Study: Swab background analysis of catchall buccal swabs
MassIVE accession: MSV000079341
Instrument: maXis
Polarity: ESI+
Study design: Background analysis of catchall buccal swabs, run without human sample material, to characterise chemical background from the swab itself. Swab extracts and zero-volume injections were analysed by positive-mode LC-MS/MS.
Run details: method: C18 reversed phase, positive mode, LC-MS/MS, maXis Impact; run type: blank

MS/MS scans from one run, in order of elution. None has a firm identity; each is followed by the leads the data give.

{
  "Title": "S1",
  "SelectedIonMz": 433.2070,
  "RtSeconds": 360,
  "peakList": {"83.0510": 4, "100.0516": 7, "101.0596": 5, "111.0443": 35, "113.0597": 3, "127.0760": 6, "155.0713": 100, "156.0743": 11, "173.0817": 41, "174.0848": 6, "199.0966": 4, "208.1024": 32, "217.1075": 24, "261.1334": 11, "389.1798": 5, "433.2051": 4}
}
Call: [M+H]+ of C20H32O10; a weak lead is 1,4,7,14,17,20-hexaoxacyclohexacosane-8,13,21,26-tetrone, O=C1CCCCC(=O)OCCOCCOC(=O)CCCCC(=O)OCCOCCO1 or something close to it. Estimated probability 0.52.
Ranked candidates for C20H32O10 [M+H]+: 0.38 1,4,7,14,17,20-hexaoxacyclohexacosane-8,13,21,26-tetrone, O=C1CCCCC(=O)OCCOCCOC(=O)CCCCC(=O)OCCOCCO1; 0.62 other
Fragment ions: 101.0596 = C5H9O2+; 111.0443 = C6H7O2+; 127.0760 = C7H11O2+; 155.0713 = C8H11O3+; 173.0817 = C8H13O4+; 217.1075 = C10H17O5+; 261.1334 = C12H21O6+; 389.1798 = C18H29O9+ (loss of C2H4O); 433.2051 = C20H33O10+ (precursor)

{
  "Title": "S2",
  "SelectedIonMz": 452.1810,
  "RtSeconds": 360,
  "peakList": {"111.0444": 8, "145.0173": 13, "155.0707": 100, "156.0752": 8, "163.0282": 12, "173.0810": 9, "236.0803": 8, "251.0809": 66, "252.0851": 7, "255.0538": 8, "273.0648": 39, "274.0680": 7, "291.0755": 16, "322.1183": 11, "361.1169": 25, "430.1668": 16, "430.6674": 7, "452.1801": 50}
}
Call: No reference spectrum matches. Candidate ion formulas, none certain: C24H26N3O6+ (score 0.13, explains 91%). Precursor loses C3H9NO2 to 361.1169.

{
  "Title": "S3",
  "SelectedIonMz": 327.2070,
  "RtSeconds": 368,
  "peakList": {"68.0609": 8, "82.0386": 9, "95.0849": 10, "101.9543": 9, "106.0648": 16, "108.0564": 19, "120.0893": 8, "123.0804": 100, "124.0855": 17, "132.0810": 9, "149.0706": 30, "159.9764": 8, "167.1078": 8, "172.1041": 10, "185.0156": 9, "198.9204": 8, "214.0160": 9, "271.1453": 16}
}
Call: Likely formula C20H26N2O2 ([M+H]+, ion C20H27N2O2+). A better scan would help confirm this. Estimated probability 0.85.
Fragment ions: 95.0849 = C7H11+; 106.0648 = C7H8N+; 123.0804 = C8H11O+; 132.0810 = C9H10N+; 149.0706 = C8H9N2O+; 167.1078 = C10H15O2+; 271.1453 = C16H19N2O2+ (loss of C4H8)

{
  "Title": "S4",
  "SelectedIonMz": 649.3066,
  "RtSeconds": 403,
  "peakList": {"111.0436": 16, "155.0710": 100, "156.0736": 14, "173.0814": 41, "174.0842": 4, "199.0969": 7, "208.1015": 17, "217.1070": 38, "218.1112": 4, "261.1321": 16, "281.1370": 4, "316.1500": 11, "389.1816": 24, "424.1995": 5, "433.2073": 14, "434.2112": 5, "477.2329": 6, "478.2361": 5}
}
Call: Ion formula probably C30H49O15+. Estimated probability 0.66.
Ranked candidates for C30H48O15 [M+H]+: 0.22 O=C1CCCCC(=O)OCCOCCOC(=O)CCCCC(=O)OCCOCCOC(=O)CCCCC(=O)OCCOCCO1 (in silico); 0.78 other
Fragment ions: 111.0436 = C6H7O2+; 155.0710 = C8H11O3+; 173.0814 = C8H13O4+; 199.0969 = C10H15O4+; 217.1070 = C10H17O5+; 261.1321 = C12H21O6+; 281.1370 = C15H21O5+; 389.1816 = C18H29O9+; 433.2073 = C20H33O10+; 477.2329 = C22H37O11+

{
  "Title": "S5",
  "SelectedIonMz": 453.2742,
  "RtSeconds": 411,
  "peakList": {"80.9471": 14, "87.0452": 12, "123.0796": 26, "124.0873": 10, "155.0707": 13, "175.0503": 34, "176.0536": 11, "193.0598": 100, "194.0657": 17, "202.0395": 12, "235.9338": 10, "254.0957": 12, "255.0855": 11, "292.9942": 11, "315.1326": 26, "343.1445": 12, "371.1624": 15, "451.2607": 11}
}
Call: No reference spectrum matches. No formula scored well. Fragments with one fitting formula: 87.0452 C4H7O2+.

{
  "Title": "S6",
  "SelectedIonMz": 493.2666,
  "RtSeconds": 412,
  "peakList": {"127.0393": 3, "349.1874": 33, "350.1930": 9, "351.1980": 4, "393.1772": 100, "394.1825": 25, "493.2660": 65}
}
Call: Ion formula probably C27H38N2NaO5+. Another ion of the same compound would help confirm this. Estimated probability 0.77.
Fragment ions: 393.1772 = C21H26N2NaO4+; 493.2660 = C27H38N2NaO5+ (precursor)

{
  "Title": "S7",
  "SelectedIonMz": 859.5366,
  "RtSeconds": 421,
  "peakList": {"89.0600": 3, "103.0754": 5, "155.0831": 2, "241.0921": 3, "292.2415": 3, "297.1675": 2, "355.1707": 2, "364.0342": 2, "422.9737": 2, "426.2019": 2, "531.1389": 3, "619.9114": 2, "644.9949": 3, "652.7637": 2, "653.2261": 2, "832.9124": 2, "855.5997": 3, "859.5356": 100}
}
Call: Ion formula probably C43H80NaO15+. Another ion of the same compound would help confirm this.

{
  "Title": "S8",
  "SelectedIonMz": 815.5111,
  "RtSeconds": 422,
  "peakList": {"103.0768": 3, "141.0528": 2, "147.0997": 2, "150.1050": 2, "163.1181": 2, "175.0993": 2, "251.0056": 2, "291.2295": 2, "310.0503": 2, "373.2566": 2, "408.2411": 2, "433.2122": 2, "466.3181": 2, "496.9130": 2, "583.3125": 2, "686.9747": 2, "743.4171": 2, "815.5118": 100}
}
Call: Ion formula probably C41H76NaO14+. Another ion of the same compound would help confirm this.

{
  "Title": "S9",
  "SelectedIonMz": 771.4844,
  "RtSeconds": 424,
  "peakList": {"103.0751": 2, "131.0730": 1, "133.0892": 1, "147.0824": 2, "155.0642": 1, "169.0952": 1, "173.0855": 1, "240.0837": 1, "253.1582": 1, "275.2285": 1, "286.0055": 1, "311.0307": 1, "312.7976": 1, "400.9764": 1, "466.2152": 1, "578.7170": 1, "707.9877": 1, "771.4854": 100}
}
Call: Ion formula probably C39H72NaO13+. Another ion of the same compound would help confirm this.

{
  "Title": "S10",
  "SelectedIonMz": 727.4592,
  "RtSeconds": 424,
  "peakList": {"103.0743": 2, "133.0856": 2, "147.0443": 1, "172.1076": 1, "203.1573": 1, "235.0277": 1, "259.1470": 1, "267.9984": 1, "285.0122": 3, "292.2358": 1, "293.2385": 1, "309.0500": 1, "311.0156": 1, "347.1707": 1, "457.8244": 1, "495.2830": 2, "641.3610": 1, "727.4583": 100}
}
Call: Composition C37H68NaO12+; not identified further. Another ion of the same compound would help confirm this.

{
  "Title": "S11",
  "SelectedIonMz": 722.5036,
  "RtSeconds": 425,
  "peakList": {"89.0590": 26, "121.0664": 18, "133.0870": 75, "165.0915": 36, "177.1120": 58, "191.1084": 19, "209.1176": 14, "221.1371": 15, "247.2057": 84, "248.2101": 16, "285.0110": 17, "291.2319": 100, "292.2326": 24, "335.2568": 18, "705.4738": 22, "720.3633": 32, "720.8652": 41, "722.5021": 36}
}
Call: [M+NH4]+ of C37H68O12; a weak lead is CCCCCCCCCc1ccc(OCCOCCOCCOCCOCCOCCOCCOCCOCCOCCOCCO)cc1 or something close to it. Estimated probability 0.52.
Ranked candidates for C37H68O12 [M+NH4]+: 0.27 CCCCCCCCCc1ccc(OCCOCCOCCOCCOCCOCCOCCOCCOCCOCCOCCO)cc1; 0.14 CCCCCCC(C)(C)c1ccc(OCCOCCOCCOCCOCCOCCOCCOCCOCCOCCOCCO)cc1; 0.03 CCC(C)CCC(CC)c1ccc(OCCOCCOCCOCCOCCOCCOCCOCCOCCOCCOCCO)cc1; 0.56 other
Fragment ions: 89.0590 = C4H9O2+; 121.0664 = C8H9O+; 133.0870 = C6H13O3+; 165.0915 = C10H13O2+; 177.1120 = C8H17O4+; 191.1084 = C12H15O2+; 209.1176 = C12H17O3+; 221.1371 = C10H21O5+; 247.2057 = C17H27O+; 285.0110 = C7H9O12+; 291.2319 = C19H31O2+; 335.2568 = C21H35O3+; 705.4738 = C37H69O12+ (loss of NH3); 722.5021 = C37H72NO12+ (precursor)

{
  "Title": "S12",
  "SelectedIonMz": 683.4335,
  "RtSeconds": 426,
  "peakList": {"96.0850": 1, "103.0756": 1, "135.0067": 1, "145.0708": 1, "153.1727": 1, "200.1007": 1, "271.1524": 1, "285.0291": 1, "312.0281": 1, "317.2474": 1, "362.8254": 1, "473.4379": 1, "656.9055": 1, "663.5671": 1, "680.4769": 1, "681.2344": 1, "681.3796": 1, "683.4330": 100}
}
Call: Ion formula probably C35H64NaO11+. Another ion of the same compound would help confirm this.

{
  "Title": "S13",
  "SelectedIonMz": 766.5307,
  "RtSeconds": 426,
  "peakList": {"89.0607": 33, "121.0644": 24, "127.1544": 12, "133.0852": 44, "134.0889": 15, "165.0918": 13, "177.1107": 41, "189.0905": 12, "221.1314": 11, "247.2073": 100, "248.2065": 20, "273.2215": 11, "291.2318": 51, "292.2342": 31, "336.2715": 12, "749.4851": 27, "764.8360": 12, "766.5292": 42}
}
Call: Ion formula probably C39H76NO13+. Estimated probability 0.58.
Ranked candidates for C39H72O13 [M+NH4]+: 0.29 CCCCCCCCCc1ccc(OCCOCCOCCOCCOCCOCCOCCOCCOCCOCCOCCOCCO)cc1; 0.71 other
Fragment ions: 89.0607 = C4H9O2+; 121.0644 = C8H9O+; 133.0852 = C6H13O3+; 165.0918 = C10H13O2+; 177.1107 = C8H17O4+; 189.0905 = C12H13O2+; 221.1314 = C17H17+; 247.2073 = C17H27O+; 273.2215 = C19H29O+; 291.2318 = C19H31O2+; 766.5292 = C39H76NO13+ (precursor)

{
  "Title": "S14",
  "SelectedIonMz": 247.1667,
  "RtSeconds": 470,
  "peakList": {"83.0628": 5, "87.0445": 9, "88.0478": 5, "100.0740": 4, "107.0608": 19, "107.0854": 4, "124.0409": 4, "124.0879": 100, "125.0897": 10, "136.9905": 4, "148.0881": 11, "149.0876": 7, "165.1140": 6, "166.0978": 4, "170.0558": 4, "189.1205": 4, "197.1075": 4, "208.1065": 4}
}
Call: Ion formula probably C16H23O2+. A better scan would help confirm this. Estimated probability 0.88.
Fragment ions: 87.0445 = C4H7O2+

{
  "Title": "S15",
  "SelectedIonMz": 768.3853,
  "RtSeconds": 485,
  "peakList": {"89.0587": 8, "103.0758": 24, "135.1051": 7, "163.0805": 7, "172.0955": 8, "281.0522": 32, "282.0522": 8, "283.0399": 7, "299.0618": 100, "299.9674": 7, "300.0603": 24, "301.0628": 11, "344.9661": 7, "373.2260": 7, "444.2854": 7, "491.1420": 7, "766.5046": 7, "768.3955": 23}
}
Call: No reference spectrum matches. No formula scored well. Fragments with one fitting formula: 89.0587 C4H9O2+.

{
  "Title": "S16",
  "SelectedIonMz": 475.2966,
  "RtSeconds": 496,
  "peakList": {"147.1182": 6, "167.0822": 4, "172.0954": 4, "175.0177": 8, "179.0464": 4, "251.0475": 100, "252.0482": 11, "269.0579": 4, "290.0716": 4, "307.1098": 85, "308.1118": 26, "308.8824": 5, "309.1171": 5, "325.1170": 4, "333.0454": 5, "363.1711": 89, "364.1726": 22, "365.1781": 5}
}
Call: [M+H]+ of C28H43O4P; best candidate, uncertain: bis(2,4-ditert-butylphenyl) hydrogen phosphate, CC(C)(C)c1ccc(OP(=O)(O)Oc2ccc(C(C)(C)C)cc2C(C)(C)C)c(C(C)(C)C)c1. Estimated probability 0.68.
Ranked candidates for C28H43O4P [M+H]+: 0.68 bis(2,4-ditert-butylphenyl) hydrogen phosphate, CC(C)(C)c1ccc(OP(=O)(O)Oc2ccc(C(C)(C)C)cc2C(C)(C)C)c(C(C)(C)C)c1; 0.32 other
Fragment ions: 147.1182 = C11H15+; 167.0822 = C6H16O3P+; 179.0464 = C6H12O4P+; 307.1098 = C16H20O4P+; 363.1711 = C20H28O4P+

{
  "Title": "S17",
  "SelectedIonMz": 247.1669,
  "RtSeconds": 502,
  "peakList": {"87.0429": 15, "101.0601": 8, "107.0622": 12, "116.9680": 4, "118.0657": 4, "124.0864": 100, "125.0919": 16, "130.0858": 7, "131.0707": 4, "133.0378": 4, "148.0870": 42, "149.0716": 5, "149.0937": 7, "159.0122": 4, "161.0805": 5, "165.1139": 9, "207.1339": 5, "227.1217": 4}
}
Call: Ion formula probably C16H23O2+. A better scan would help confirm this. Some main peaks are unassigned, so the spectrum may be mixed.

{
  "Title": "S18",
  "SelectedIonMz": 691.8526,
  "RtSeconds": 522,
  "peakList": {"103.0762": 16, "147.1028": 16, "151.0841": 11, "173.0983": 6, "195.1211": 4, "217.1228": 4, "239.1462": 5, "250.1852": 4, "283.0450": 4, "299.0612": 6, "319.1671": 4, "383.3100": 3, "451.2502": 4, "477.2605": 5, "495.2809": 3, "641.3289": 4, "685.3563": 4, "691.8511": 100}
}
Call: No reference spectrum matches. No formula scored well.

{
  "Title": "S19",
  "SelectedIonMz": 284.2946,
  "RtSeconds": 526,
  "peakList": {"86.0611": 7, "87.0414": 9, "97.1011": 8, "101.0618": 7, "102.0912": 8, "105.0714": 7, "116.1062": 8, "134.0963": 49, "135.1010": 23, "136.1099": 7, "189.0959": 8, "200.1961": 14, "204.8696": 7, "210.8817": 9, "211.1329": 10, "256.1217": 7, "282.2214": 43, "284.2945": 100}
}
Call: Ion formula probably C18H38NO+.

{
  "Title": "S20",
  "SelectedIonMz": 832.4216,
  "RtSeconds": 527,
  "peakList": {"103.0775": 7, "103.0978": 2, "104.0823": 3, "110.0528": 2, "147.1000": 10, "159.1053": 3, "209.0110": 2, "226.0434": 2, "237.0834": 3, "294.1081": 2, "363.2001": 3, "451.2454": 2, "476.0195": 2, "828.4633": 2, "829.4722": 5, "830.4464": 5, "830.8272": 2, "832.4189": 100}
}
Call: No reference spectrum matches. No formula scored well. Fragments with one fitting formula: 103.0978 C3H11N4+.

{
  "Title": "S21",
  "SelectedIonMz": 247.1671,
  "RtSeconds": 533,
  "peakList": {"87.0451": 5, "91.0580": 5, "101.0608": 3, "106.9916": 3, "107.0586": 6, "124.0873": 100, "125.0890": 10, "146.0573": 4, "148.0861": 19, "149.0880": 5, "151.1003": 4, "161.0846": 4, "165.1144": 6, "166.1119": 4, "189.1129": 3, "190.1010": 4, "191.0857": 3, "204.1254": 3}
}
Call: Ion formula probably C16H23O2+. A better scan would help confirm this. Estimated probability 0.86.
Fragment ions: 87.0451 = C4H7O2+

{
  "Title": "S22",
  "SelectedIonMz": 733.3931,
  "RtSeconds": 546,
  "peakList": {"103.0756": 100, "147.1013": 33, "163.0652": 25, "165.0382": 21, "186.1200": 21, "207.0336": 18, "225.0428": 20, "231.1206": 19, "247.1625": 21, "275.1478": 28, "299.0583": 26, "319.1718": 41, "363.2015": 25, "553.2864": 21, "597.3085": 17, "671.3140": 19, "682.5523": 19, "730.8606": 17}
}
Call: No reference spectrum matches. No formula scored well.

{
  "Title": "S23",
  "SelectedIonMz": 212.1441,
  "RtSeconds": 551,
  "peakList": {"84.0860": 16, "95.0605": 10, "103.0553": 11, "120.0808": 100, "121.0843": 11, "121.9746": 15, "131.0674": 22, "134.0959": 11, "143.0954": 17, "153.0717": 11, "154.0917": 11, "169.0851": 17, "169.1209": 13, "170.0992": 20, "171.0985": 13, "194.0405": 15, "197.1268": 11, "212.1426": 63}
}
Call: Ion formula probably C15H18N+. A better scan would help confirm this.

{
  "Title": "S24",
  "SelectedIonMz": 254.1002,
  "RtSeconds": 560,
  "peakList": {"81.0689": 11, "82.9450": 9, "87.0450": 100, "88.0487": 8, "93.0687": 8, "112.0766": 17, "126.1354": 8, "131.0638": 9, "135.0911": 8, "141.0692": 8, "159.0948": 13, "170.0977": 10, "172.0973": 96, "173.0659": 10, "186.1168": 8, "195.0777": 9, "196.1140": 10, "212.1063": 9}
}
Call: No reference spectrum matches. Candidate ion formulas, none certain: C12H16NO5+ (score 0.28, explains 60%). Fragments with one fitting formula: 87.0450 C4H7O2+.

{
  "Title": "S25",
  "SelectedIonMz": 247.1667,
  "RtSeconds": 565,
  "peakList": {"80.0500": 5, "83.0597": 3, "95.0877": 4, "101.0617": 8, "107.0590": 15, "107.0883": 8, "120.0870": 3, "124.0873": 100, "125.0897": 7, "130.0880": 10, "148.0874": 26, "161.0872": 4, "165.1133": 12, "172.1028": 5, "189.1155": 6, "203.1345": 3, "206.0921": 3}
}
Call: Ion formula probably C12H19N6+. Estimated probability 0.74.
Fragment ions: 80.0500 = C5H6N+; 107.0590 = C6H7N2+; 124.0873 = C6H10N3+; 148.0874 = C8H10N3+ (loss of C4H9N3); 165.1133 = C8H13N4+ (loss of C4H6N2); 189.1155 = C10H13N4+ (loss of C2H6N2)
